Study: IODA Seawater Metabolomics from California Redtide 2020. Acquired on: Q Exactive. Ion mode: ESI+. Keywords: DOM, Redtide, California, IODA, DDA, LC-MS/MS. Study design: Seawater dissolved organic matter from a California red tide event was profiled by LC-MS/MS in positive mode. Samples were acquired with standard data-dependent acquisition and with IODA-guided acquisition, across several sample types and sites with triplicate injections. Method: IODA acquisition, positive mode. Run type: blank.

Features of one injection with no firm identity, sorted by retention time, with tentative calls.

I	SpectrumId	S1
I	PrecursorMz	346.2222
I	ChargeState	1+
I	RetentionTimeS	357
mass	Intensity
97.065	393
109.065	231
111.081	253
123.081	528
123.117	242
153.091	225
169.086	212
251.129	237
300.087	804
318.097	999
Best ion formula, uncertain: C17H32NO6+. This scan alone may not settle the call. Confidence 0.75.
Assigned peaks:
  251.129 = C14H19O4+ loss of C3H13NO2
  169.086 = C9H13O3+
  153.091 = C9H13O2+
  123.117 = C9H15+
  111.081 = C7H11O+
  109.065 = C7H9O+
  97.065 = C6H9O+

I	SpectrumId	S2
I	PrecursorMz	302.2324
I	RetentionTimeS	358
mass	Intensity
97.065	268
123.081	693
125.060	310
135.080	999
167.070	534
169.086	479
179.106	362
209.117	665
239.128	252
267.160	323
Best ion formula, uncertain: C16H32NO4+. Confidence 0.72.
Assigned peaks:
  135.080 = C9H11O+
  125.060 = C7H9O2+
  97.065 = C6H9O+

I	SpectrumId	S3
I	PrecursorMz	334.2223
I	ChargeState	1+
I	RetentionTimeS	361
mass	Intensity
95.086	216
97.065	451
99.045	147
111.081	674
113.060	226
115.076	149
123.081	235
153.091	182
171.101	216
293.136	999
Best ion formula, uncertain: C16H32NO6+. Confidence 0.66.
Assigned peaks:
  171.101 = C9H15O3+
  153.091 = C9H13O2+
  115.076 = C6H11O2+
  113.060 = C6H9O2+
  111.081 = C7H11O+
  99.045 = C5H7O2+
  97.065 = C6H9O+
  95.086 = C7H11+

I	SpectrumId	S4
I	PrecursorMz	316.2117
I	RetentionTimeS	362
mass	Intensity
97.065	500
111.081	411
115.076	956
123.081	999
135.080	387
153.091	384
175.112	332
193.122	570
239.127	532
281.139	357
Best ion formula, uncertain: C16H30NO5+. Confidence 0.84.
Assigned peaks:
  239.127 = C13H19O4+ loss of C3H11NO
  153.091 = C9H13O2+
  135.080 = C9H11O+
  115.076 = C6H11O2+
  111.081 = C7H11O+
  97.065 = C6H9O+

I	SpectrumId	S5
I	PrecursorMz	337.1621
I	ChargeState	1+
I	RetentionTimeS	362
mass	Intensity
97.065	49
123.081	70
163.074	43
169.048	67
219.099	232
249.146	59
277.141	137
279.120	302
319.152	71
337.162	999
Best ion formula, uncertain: C16H26NaO6+. Confidence 0.56.
Assigned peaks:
  337.162 = C16H26NaO6+ (precursor)
  319.152 = C16H24NaO5+ loss of H2O
  279.120 = C13H20NaO5+ loss of C3H6O
  277.141 = C14H22NaO4+ loss of C2H4O2
  249.146 = C13H22NaO3+ loss of C3H4O3
  219.099 = C11H16NaO3+
  169.048 = C6H10NaO4+
  163.074 = C8H12NaO2+
  97.065 = C6H9O+

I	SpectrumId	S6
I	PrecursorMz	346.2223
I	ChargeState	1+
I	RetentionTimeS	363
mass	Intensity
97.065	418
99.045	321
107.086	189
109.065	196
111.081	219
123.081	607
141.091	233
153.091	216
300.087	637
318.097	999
Best ion formula, uncertain: C17H32NO6+. This scan alone may not settle the call. Confidence 0.75.
Assigned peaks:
  153.091 = C9H13O2+
  141.091 = C8H13O2+
  111.081 = C7H11O+
  109.065 = C7H9O+
  107.086 = C8H11+
  99.045 = C5H7O2+
  97.065 = C6H9O+

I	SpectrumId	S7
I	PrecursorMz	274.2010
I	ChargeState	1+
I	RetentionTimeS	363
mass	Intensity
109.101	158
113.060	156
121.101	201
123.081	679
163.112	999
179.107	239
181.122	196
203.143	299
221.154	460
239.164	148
Ion C14H28NO4+, likely [M+NH4]+ of C14H24O4; structure open. Confidence 0.90.
Assigned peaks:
  239.164 = C14H23O3+ loss of H2O + NH3
  221.154 = C14H21O2+ loss of 2 H2O + NH3
  203.143 = C14H19O+ loss of H9NO3
  181.122 = C11H17O2+ loss of C3H11NO2
  179.107 = C11H15O2+ loss of C3H13NO2
  163.112 = C11H15O+
  113.060 = C6H9O2+
  109.101 = C8H13+

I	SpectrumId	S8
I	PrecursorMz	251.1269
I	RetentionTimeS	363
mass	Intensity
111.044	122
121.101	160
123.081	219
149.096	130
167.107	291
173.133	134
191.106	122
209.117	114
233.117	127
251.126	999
Losses from the precursor: H2O to 233.117, C2H2O to 209.117, C2H4O2 to 191.106. Ranked ion formulas (unconfirmed): C14H19O4+ (86% of fragment height). The first would be C14H18O4 as [M+H]+. Assuming C14H19O4+: fragment formulas: 233.117 C14H17O3+, 209.117 C12H17O3+, 173.133 C13H17+, 167.107 C10H15O2+, 149.096 C10H13O+, 111.044 C6H7O2+. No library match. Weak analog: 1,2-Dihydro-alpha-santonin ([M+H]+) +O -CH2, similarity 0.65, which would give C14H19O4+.

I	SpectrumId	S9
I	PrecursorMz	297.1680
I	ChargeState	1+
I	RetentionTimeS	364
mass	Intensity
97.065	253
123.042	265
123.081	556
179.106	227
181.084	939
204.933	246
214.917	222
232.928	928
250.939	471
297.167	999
No formula scored well. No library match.

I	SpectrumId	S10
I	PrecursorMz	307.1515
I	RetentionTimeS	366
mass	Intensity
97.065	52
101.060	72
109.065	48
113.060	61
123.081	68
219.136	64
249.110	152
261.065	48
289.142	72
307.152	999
Losses from the precursor: H2O to 289.142. No formula scored well. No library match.

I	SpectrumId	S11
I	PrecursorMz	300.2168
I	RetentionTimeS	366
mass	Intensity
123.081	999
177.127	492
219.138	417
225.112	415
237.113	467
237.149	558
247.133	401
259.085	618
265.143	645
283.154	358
Best ion formula, uncertain: C16H30NO4+. Confidence 0.81.
Assigned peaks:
  237.149 = C14H21O3+ loss of C2H9NO
  219.138 = C14H19O2+ loss of C2H11NO2

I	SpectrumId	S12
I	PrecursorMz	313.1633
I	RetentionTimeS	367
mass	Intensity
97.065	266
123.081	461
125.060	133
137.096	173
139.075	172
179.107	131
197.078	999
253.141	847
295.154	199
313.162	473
Ion C14H26NaO6+, likely [M+Na]+ of C14H26O6; structure open. Confidence 0.70.
Assigned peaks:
  313.162 = C14H26NaO6+ (precursor)
  295.154 = C14H24NaO5+ loss of H2O
  253.141 = C12H22NaO4+ loss of C2H4O2
  197.078 = C8H14NaO4+
  179.107 = C11H15O2+
  139.075 = C8H11O2+
  125.060 = C7H9O2+
  97.065 = C6H9O+

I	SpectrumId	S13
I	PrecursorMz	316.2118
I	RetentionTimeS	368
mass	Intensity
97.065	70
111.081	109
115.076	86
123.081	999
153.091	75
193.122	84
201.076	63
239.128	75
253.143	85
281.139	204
Ion C16H30NO5+, likely [M+NH4]+ of C16H26O5; structure open. Confidence 0.87.
Assigned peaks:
  253.143 = C14H21O4+ loss of C2H9NO
  239.128 = C13H19O4+ loss of C3H11NO
  201.076 = C9H13O5+
  153.091 = C9H13O2+
  115.076 = C6H11O2+
  111.081 = C7H11O+
  97.065 = C6H9O+

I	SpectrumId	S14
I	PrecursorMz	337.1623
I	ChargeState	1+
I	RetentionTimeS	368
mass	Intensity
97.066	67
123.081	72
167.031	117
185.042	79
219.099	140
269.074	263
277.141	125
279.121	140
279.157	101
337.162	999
Ion C16H26NaO6+, likely [M+Na]+ of C16H26O6; structure open. Confidence 0.83.
Assigned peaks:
  337.162 = C16H26NaO6+ (precursor)
  279.157 = C14H24NaO4+ loss of C2H2O2
  279.121 = C13H20NaO5+ loss of C3H6O
  277.141 = C14H22NaO4+ loss of C2H4O2
  219.099 = C11H16NaO3+
  185.042 = C6H10NaO5+
  167.031 = C6H8NaO4+
  97.066 = C6H9O+

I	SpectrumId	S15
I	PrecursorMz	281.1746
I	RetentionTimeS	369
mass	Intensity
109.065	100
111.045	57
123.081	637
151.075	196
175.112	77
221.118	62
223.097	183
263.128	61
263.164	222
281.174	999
Composition C16H25O4+; not identified further. This scan alone may not settle the call. Confidence 0.96.
Assigned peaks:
  281.174 = C16H25O4+ (precursor)
  263.164 = C16H23O3+ loss of H2O
  223.097 = C12H15O4+ loss of C4H10
  221.118 = C13H17O3+ loss of C3H8O
  175.112 = C12H15O+
  151.075 = C9H11O2+
  111.045 = C6H7O2+
  109.065 = C7H9O+
